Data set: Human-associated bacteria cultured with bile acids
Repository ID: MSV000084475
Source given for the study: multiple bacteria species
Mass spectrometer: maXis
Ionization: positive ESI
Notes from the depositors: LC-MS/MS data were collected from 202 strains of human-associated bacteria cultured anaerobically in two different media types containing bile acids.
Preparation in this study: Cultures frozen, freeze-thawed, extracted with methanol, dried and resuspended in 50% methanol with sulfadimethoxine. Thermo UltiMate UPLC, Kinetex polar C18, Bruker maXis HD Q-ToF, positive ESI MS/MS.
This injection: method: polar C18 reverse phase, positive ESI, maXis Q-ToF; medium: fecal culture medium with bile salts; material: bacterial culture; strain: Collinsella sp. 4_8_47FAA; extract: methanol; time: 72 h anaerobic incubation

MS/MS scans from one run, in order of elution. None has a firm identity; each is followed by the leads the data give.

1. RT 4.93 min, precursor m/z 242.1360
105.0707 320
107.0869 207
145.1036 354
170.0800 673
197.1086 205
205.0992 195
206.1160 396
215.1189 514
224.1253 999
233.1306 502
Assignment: Neutral losses: 2 H2O to 206.1160.

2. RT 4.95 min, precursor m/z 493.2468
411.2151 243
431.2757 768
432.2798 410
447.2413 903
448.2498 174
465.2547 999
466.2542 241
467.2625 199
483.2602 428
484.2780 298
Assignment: Best ion formula, uncertain: C27H33N4O5+. A better scan would help confirm this. Some main peaks are unassigned, so the spectrum may be mixed.

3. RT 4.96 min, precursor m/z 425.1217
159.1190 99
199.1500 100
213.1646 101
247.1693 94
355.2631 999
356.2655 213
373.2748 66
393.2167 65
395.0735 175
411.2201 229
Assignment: Best ion formula, uncertain: C21H22NaO8+. A better scan would help confirm this. Some main peaks are unassigned, so the spectrum may be mixed.

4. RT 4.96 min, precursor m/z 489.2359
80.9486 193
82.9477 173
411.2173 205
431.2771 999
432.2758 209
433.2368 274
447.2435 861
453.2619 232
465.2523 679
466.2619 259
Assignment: Neutral losses: HCl to 453.2619.

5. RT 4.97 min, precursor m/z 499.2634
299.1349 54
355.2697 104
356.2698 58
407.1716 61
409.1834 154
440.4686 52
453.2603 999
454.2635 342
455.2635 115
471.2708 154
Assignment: Best ion formula, uncertain: C27H40NaO7+. A better scan would help confirm this.

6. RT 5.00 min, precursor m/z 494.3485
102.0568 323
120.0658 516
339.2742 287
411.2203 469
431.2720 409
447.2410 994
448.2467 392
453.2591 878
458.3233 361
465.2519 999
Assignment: Best ion formula, uncertain: C28H48NO6+. Some main peaks are unassigned, so the spectrum may be mixed.

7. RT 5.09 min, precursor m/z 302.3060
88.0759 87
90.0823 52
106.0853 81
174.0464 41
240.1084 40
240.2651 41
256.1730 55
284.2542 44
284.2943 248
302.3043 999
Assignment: Low-mass fragments fit 88.0759 C4H10NO+.

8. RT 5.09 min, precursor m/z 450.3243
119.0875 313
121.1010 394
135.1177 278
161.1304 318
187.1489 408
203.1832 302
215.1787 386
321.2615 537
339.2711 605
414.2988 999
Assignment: The ion is C26H44NO5+. A better scan would help confirm this.

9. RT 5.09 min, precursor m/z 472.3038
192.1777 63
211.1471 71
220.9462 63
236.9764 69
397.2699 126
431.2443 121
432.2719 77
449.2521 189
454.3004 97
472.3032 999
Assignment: Best ion formula, uncertain: C26H43NNaO5+.

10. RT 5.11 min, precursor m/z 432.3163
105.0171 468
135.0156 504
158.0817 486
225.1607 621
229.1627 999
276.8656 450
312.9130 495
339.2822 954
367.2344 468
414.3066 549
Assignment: Neutral losses: H2O to 414.3066.

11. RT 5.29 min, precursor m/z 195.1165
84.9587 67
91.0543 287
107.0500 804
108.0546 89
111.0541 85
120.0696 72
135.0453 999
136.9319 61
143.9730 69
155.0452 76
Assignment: Low-mass fragments fit 91.0543 C7H7+. Possible markers: 91.0543 (benzyl or tropylium).

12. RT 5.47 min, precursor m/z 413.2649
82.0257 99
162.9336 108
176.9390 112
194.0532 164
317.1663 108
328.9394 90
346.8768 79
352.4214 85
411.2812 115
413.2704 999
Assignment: Best ion formula, uncertain: C24H38NaO4+. A better scan would help confirm this.

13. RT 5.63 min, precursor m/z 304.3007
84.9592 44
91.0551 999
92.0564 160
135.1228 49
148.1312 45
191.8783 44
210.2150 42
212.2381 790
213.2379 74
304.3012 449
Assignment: Likely Benzododecinium, CCCCCCCCCCCC[N+](C)(C)Cc1ccccc1 or a close isomer (C21H38N, [M]+). A better scan would help confirm this. (p = 0.87).
Possible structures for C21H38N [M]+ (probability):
  Benzododecinium, CCCCCCCCCCCC[N+](C)(C)Cc1ccccc1, p=87%
  none of these, p=13%
Peak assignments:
  304.3012 = precursor
  212.2381 = C14H30N+ loss of C7H8
  91.0551 = C7H7+

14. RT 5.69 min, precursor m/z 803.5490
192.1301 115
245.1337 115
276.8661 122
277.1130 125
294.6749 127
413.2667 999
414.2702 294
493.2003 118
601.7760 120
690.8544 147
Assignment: Best ion formula, uncertain: C48H76NaO8+. A better scan would help confirm this.

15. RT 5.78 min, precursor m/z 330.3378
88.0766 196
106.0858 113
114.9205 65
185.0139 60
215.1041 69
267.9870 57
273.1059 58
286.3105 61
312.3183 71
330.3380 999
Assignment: Best ion formula, uncertain: C20H44NO2+.

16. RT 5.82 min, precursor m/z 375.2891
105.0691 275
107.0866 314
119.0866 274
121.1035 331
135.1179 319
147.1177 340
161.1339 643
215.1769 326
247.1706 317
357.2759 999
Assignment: The ion is C24H39O3+.

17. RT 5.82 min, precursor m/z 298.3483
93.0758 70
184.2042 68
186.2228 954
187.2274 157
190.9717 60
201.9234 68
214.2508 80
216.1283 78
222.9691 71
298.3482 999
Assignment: The ion is C20H44N+. A better scan would help confirm this. (p = 0.96).
Peak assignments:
  298.3482 = precursor
  186.2228 = C12H28N+

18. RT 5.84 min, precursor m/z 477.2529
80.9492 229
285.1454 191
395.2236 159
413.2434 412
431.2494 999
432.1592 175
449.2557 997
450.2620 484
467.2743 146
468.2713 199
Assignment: Neutral losses: CH2O2 to 431.2494.

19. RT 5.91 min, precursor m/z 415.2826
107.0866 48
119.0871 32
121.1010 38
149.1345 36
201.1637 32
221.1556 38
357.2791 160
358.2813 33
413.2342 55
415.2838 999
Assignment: Likely Deoxycholic acid, CC(CCC(=O)O)C1CCC2C3CCC4CC(O)CCC4(C)C3CC(O)C12C or a close isomer (C24H40O4, [M+Na]+). Class: Steroids and steroid derivatives. (p = 0.79).
Possible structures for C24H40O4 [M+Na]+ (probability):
  Deoxycholic acid, CC(CCC(=O)O)C1CCC2C3CCC4CC(O)CCC4(C)C3CC(O)C12C, p=18%
  CC(CCC(=O)O)C1CCC2C3CCC4CC(O)CCC4(C)C3C(O)CC12C, p=6%
  CC(CCC(=O)O)C1CC(O)C2C3CCC4CC(O)CCC4(C)C3CCC12C, p=6%
  Isodeoxycholic acid, CC(CCC(=O)O)C1CCC2C3C(O)CC4CCCCC4(C)C3CC(O)C12C, p=5%
  COC(=O)CC(C)C1CCC2C3C(O)CC4CC(O)CCC4(C)C3CCC12C, p=4%
  none of these, p=61%
Peak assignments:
  415.2838 = precursor
  221.1556 = C14H21O2+
  121.1010 = C9H13+
  119.0871 = C9H11+
  107.0866 = C8H11+

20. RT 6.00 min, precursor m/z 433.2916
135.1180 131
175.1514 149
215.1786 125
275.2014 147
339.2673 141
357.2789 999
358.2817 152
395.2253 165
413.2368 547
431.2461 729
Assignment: Best ion formula, uncertain: C24H42NaO5+. Another ion of the same compound would help confirm this.

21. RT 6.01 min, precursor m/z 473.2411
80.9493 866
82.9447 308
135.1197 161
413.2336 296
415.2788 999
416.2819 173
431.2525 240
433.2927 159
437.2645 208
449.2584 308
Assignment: Unknown.

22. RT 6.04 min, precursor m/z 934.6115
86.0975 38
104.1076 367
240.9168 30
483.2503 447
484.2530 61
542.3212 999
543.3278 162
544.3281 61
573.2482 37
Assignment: Best ion formula, uncertain: C50H90NNaO11P+. Another ion of the same compound would help confirm this.

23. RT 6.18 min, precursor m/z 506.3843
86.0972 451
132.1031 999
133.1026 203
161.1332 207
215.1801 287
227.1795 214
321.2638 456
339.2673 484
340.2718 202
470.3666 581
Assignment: Likely leucinodeoxycholic acid, CC(C)CC(NC(=O)CCC(C)C1CCC2C3CCC4CC(O)CCC4(C)C3CC(O)C12C)C(=O)O or a close isomer (C30H51NO5, [M+H]+). Class: Steroids and steroid derivatives. (p = 0.73).
Possible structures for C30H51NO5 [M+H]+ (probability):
  leucinodeoxycholic acid, CC(C)CC(NC(=O)CCC(C)C1CCC2C3CCC4CC(O)CCC4(C)C3CC(O)C12C)C(=O)O, p=73%
  Ile-DCA, CCC(C)C(NC(=O)CCC(C)C1CCC2C3CCC4CC(O)CCC4(C)C3CC(O)C12C)C(=O)O, p=3%
  none of these, p=24%
Peak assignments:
  470.3666 = C30H48NO3+ loss of 2 H2O
  321.2638 = C17H37O5+
  215.1801 = C16H23+
  161.1332 = C12H17+
  133.1026 = C10H13+
  132.1031 = C6H14NO2+
  86.0972 = C5H12N+

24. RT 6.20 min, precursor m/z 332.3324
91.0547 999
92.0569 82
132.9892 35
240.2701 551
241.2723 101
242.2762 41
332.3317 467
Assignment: Tentatively Benzyl-dimethyl-tetradecylammonium, CCCCCCCCCCCCCC[N+](C)(C)Cc1ccccc1 or a related isomer (C23H42N, [M]+). Class: Benzene and substituted derivatives. A better scan would help confirm this. (p = 0.52).
Possible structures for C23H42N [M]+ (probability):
  Benzyl-dimethyl-tetradecylammonium, CCCCCCCCCCCCCC[N+](C)(C)Cc1ccccc1, p=52%
  benzyl-dodecyl-methyl-propylazanium, CCCCCCCCCCCC[N+](C)(CCC)Cc1ccccc1, p=8%
  none of these, p=40%
Peak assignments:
  332.3317 = precursor
  240.2701 = C16H34N+ loss of C7H8
  91.0547 = C7H7+

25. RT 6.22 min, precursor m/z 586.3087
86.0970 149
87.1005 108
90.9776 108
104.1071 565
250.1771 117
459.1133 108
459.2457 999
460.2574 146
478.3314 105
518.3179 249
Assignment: Low-mass fragments fit 104.1071 C5H14NO+, 86.0970 C5H12N+. Possible markers: 104.1071 (choline).

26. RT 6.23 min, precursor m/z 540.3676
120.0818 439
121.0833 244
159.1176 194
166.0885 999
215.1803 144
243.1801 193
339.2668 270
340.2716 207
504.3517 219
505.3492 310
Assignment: Likely formula C33H49NO5 ([M+H]+, ion C33H50NO5+). Some main peaks are unassigned, so the spectrum may be mixed.

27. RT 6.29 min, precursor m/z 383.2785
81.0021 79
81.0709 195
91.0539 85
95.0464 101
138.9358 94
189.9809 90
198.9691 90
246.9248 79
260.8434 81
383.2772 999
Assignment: Best ion formula, uncertain: C20H40NaO5+. Another ion of the same compound would help confirm this.

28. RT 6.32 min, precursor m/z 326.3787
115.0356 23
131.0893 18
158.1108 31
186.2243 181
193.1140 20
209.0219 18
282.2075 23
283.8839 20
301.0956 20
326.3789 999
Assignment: Best ion formula, uncertain: C22H48N+.

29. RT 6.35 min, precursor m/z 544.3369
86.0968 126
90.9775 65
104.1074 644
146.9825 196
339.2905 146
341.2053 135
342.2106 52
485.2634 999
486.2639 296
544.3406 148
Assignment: The ion is C26H52NNaO7P+.

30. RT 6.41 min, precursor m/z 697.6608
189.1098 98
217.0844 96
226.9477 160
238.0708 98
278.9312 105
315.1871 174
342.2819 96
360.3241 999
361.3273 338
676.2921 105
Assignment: Best ion formula, uncertain: C44H86N2NaO2+. A better scan would help confirm this. (p = 0.87).
Peak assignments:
  360.3241 = C22H43NNaO+
